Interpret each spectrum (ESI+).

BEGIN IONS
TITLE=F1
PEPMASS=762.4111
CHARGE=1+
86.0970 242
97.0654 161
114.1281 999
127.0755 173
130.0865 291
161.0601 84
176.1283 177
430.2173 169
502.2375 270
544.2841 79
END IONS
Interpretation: Fragments with one fitting formula: 114.1281 C7H16N+, 97.0654 C6H9O+, 86.0970 C5H12N+. Possible markers: 86.0970 (leucine or isoleucine immonium). Formula: undetermined. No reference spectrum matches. It comes off at 262 s.

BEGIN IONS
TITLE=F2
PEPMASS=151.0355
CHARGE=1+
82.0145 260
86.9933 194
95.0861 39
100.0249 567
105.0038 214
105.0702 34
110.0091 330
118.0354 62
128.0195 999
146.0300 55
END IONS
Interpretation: Probably not a sample metabolite as such: magnesium adduct ion, MgC5H7N2O2+. Confidence 0.79. It comes off at 51 s.

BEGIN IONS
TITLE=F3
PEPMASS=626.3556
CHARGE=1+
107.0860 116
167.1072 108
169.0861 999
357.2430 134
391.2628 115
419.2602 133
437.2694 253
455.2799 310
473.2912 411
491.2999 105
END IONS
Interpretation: Fragments with one fitting formula: 107.0860 C8H11+. Formula: undetermined. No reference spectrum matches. It comes off at 251 s.

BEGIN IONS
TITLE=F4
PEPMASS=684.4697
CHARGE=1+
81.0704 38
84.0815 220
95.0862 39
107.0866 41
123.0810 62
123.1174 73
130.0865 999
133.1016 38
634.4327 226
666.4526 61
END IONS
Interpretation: Fragments with one fitting formula: 130.0865 C6H12NO2+, 123.1174 C9H15+, 84.0815 C5H10N+. Possible markers: 84.0815 (lysine or pipecolate immonium). Tentative formulas, best first: C37H66NO10+, score 0.60. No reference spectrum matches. It comes off at 280 s.

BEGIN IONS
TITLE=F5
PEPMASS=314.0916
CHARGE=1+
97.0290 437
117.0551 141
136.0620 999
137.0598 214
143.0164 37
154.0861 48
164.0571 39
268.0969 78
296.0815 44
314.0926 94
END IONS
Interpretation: Tentatively 5'-Deoxy-5'-(methylsulfinyl)adenosine, C[S+]([O-])CC1OC(n2cnc3c(N)ncnc32)C(O)C1O (C11H15N5O4S, [M+H]+). Likely class: 5'-deoxyribonucleosides. Confidence 0.70. It comes off at 49 s.
Chance of each structure for C11H15N5O4S [M+H]+: 0.70 5'-Deoxy-5'-(methylsulfinyl)adenosine, C[S+]([O-])CC1OC(n2cnc3c(N)ncnc32)C(O)C1O; 0.30 not listed

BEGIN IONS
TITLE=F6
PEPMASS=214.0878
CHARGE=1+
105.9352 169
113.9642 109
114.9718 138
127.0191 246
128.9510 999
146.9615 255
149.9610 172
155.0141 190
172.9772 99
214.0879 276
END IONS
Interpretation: Probably not a sample metabolite as such: iron adduct ion, FeC7H18N4+. Confidence 0.81. It comes off at 51 s.

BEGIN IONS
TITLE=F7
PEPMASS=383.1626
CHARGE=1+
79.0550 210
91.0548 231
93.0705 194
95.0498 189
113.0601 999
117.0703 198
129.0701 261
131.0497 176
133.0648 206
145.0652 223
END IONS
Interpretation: Fragments with one fitting formula: 129.0701 C10H9+, 113.0601 C6H9O2+, 91.0548 C7H7+. Possible markers: 91.0548 (benzyl or tropylium). Tentative formulas, best first: C19H28O6P+, score 0.69. The first would be C19H27O6P as [M+H]+. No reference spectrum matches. It comes off at 281 s.

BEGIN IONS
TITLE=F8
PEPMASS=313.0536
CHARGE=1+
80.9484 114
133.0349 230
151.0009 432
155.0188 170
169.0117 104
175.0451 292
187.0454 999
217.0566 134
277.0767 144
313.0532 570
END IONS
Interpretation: Precursor loses HCl to 277.0767, C6H10O5 to 151.0009. Tentative formulas, best first: C11H14NaO9+, score 0.17. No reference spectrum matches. It comes off at 47 s.

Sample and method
Species: Stachytarpheta cayennensis
Instrument: Q Exactive
This injection: latitude and longitude as deposited: 21.64 N, 158.07 W; method: C18 reverse phase, positive mode, Q Exactive; extract: methanol-water (4:1); material: plant
Project: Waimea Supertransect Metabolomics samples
